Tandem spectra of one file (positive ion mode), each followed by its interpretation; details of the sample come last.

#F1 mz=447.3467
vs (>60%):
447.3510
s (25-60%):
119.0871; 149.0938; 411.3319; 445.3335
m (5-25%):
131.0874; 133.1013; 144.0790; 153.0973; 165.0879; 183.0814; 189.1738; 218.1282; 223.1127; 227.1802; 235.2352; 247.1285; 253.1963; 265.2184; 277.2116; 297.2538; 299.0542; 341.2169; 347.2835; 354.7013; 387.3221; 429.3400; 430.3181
Best ion formula, uncertain: C28H47O4+. tR 536 s.

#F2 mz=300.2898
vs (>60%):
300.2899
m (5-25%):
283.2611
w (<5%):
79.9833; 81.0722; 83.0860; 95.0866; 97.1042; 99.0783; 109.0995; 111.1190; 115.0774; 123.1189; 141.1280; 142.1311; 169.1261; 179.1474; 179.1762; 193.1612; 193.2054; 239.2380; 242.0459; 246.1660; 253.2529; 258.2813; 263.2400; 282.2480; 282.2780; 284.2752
Ion formula C18H38NO2+; adduct and structure open. tR 536 s.

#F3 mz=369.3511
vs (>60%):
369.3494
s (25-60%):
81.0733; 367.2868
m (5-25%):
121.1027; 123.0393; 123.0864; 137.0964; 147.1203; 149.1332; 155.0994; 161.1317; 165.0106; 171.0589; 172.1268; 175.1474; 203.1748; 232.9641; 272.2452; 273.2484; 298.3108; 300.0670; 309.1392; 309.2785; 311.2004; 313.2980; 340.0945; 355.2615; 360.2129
By mass alone: 149.1332 C11H17+. tR 536 s.

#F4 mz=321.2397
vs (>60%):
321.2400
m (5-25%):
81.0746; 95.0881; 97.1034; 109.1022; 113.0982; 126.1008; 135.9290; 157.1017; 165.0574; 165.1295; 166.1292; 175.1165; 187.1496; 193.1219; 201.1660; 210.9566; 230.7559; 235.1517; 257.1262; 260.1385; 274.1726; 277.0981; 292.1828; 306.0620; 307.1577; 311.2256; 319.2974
Ion formula C18H34NaO3+; adduct and structure open. Another ion of the same compound would help confirm this. tR 537 s.

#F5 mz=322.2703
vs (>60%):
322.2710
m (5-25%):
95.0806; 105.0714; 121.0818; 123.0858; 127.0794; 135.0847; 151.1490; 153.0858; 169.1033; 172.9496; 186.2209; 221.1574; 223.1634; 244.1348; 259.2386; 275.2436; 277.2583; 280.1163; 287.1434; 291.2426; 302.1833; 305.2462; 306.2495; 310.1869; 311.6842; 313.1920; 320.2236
Precursor loses NH3 to 305.2462. tR 539 s.

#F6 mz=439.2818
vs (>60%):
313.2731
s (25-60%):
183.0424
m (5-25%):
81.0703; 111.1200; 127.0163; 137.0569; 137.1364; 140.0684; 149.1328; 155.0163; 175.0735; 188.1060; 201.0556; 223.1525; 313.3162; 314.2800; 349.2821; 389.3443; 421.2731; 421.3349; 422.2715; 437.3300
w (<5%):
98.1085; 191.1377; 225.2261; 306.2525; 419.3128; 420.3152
Ion C21H44O7P+, likely [M+H]+ of C21H43O7P; structure open. tR 539 s.

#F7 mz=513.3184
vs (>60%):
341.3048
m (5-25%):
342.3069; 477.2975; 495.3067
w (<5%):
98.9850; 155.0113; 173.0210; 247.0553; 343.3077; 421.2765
Ion formula C24H50O9P+; adduct and structure open. This scan alone may not settle the call. tR 539 s.

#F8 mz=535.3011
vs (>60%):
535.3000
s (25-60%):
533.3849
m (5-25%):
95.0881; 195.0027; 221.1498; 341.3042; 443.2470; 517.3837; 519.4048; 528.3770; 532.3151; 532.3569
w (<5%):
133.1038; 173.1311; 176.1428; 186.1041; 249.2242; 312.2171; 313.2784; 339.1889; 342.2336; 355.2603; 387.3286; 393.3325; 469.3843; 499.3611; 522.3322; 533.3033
Best ion formula, uncertain: C24H49NaO9P+. This scan alone may not settle the call. tR 541 s.

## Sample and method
Organism: Mus musculus
Mass spectrometer: maXis
Preparation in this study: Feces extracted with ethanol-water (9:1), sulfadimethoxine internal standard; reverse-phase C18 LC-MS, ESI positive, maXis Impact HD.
Extract: ethanol-water (9:1)
Genotype: Cd8a knockout
Material: feces
Method: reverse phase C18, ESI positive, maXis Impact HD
Time: 11 months
Strain: C57Bl/6
Health: Colon, NASH, obese, CD8KO
Treatment: high-fat diet
Antibiotics: none
Project: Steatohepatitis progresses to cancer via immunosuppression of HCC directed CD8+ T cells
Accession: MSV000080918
